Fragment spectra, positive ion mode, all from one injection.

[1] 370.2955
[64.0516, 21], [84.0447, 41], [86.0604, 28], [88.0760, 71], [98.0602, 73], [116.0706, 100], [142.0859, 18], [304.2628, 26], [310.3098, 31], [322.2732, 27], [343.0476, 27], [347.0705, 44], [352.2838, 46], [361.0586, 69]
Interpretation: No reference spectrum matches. No confident formula. Low-mass fragments fit 116.0706 C5H10NO2+, 98.0602 C5H8NO+, 88.0760 C4H10NO+, 86.0604 C4H8NO+, 84.0447 C4H6NO+. Commonly read as 84.0447 (glutamate or glutamine fragment), though other structures fit. Elutes at 6.1 min.

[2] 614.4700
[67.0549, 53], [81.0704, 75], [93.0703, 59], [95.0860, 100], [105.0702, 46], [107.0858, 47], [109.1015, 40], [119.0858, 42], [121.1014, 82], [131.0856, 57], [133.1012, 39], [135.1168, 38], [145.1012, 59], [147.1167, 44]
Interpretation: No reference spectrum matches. No confident formula. Low-mass fragments fit 147.1167 C11H15+, 145.1012 C11H13+, 135.1168 C10H15+, 133.1012 C10H13+, 131.0856 C10H11+, 121.1014 C9H13+, 119.0858 C9H11+, 109.1015 C8H13+, 107.0858 C8H11+, 105.0702 C8H9+, 95.0860 C7H11+, 93.0703 C7H9+, 81.0704 C6H9+, 67.0549 C5H7+. Elutes at 6.2 min.

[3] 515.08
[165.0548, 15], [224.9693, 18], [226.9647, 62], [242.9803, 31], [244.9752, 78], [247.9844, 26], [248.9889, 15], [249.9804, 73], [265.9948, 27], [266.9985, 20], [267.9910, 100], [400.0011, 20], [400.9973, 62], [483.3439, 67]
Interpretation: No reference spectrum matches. No confident formula. Elutes at 6.2 min.

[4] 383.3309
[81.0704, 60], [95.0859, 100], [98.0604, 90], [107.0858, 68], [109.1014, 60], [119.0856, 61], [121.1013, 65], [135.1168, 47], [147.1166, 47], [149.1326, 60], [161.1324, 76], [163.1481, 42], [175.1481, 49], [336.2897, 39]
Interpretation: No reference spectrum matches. No confident formula. Low-mass fragments fit 163.1481 C12H19+, 161.1324 C12H17+, 149.1326 C11H17+, 147.1166 C11H15+, 135.1168 C10H15+, 121.1013 C9H13+, 119.0856 C9H11+, 109.1014 C8H13+, 107.0858 C8H11+, 98.0604 C5H8NO+, 95.0859 C7H11+, 81.0704 C6H9+. Elutes at 6.0 min.

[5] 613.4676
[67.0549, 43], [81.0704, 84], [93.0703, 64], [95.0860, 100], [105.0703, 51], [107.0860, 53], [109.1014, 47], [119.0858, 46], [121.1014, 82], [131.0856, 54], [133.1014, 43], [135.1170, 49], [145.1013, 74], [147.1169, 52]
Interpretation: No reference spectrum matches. No confident formula. Low-mass fragments fit 147.1169 C11H15+, 145.1013 C11H13+, 135.1170 C10H15+, 133.1014 C10H13+, 131.0856 C10H11+, 121.1014 C9H13+, 119.0858 C9H11+, 109.1014 C8H13+, 107.0860 C8H11+, 105.0703 C8H9+, 95.0860 C7H11+, 93.0703 C7H9+, 81.0704 C6H9+, 67.0549 C5H7+. Elutes at 6.2 min.

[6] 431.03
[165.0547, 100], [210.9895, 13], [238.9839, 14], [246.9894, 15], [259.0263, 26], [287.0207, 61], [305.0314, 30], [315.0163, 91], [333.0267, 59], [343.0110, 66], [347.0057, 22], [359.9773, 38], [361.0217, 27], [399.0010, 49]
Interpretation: Likely metal adduct ion. Estimated probability 0.60. Elutes at 6.2 min.

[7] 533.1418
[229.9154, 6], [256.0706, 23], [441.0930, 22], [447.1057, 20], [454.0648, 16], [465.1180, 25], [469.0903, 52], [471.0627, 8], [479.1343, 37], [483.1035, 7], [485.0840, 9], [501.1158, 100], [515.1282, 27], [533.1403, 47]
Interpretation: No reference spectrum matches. No confident formula. Elutes at 5.9 min.

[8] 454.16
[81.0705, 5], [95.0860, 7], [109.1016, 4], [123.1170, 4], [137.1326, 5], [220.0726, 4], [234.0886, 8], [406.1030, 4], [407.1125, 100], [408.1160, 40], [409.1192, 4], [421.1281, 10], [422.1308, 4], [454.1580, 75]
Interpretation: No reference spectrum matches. No confident formula. Low-mass fragments fit 137.1326 C10H17+, 95.0860 C7H11+. Elutes at 5.8 min.

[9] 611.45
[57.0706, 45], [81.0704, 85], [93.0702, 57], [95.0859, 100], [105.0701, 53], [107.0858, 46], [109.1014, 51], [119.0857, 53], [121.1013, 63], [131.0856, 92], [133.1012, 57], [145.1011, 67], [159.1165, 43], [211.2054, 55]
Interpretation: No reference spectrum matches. No confident formula. Low-mass fragments fit 159.1165 C12H15+, 145.1011 C11H13+, 133.1012 C10H13+, 131.0856 C10H11+, 121.1013 C9H13+, 119.0857 C9H11+, 109.1014 C8H13+, 107.0858 C8H11+, 105.0701 C8H9+, 95.0859 C7H11+, 93.0702 C7H9+, 81.0704 C6H9+, 57.0706 C4H9+. Elutes at 6.3 min.

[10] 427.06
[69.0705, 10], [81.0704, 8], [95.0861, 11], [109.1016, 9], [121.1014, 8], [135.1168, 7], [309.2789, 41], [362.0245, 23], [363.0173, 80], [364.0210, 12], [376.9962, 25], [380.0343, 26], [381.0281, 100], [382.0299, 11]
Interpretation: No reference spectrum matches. No confident formula. Low-mass fragments fit 135.1168 C10H15+, 121.1014 C9H13+, 109.1016 C8H13+, 95.0861 C7H11+, 81.0704 C6H9+, 69.0705 C5H9+. Elutes at 6.1 min.

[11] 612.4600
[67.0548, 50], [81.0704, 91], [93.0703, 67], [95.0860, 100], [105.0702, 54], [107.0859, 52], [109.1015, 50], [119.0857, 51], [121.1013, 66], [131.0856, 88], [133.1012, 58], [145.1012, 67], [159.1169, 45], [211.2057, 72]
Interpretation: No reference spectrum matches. No confident formula. Low-mass fragments fit 159.1169 C12H15+, 145.1012 C11H13+, 133.1012 C10H13+, 131.0856 C10H11+, 121.1013 C9H13+, 119.0857 C9H11+, 109.1015 C8H13+, 107.0859 C8H11+, 105.0702 C8H9+, 95.0860 C7H11+, 93.0703 C7H9+, 81.0704 C6H9+, 67.0548 C5H7+. Elutes at 6.4 min.

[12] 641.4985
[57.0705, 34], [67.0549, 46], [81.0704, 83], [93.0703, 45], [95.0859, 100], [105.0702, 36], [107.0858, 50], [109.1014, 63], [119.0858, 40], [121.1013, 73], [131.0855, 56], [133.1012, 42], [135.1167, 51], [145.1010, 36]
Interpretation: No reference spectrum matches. No confident formula. Low-mass fragments fit 145.1010 C11H13+, 135.1167 C10H15+, 133.1012 C10H13+, 131.0855 C10H11+, 121.1013 C9H13+, 119.0858 C9H11+, 109.1014 C8H13+, 107.0858 C8H11+, 105.0702 C8H9+, 95.0859 C7H11+, 93.0703 C7H9+, 81.0704 C6H9+, 67.0549 C5H7+, 57.0705 C4H9+. Elutes at 6.3 min.

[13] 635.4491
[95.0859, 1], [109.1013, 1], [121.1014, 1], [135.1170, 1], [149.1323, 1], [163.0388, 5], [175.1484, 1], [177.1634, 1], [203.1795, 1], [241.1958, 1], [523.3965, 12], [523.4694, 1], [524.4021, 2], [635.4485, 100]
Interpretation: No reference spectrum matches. No confident formula. Low-mass fragments fit 149.1323 C11H17+, 135.1170 C10H15+, 121.1014 C9H13+, 109.1013 C8H13+, 95.0859 C7H11+. Elutes at 6.1 min.

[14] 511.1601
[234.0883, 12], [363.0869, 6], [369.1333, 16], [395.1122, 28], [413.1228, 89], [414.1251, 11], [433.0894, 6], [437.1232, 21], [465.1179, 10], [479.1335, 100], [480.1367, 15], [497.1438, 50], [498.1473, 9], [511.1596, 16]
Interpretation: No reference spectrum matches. No confident formula. Elutes at 6.0 min.

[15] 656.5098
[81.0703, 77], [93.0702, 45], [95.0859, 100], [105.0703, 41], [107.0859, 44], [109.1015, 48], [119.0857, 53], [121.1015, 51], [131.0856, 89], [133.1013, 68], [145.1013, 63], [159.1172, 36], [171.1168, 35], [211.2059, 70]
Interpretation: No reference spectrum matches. No confident formula. Low-mass fragments fit 171.1168 C13H15+, 159.1172 C12H15+, 145.1013 C11H13+, 133.1013 C10H13+, 131.0856 C10H11+, 121.1015 C9H13+, 119.0857 C9H11+, 109.1015 C8H13+, 107.0859 C8H11+, 105.0703 C8H9+, 95.0859 C7H11+, 93.0702 C7H9+, 81.0703 C6H9+. Elutes at 6.3 min.

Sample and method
Organism: Euphorbiaceae
Instrument: Q-Exactive Plus
Study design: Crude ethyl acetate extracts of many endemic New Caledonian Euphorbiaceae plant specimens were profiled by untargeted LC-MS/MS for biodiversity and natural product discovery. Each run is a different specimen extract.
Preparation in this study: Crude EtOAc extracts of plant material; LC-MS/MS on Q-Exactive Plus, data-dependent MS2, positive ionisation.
Setting: New Caledonia
Material: plant crude extract
Method: Q-Exactive Plus, ddMS2, positive mode
Extract: ethyl acetate
Dataset: New Caledonian Euphorbiaceae part2
Repository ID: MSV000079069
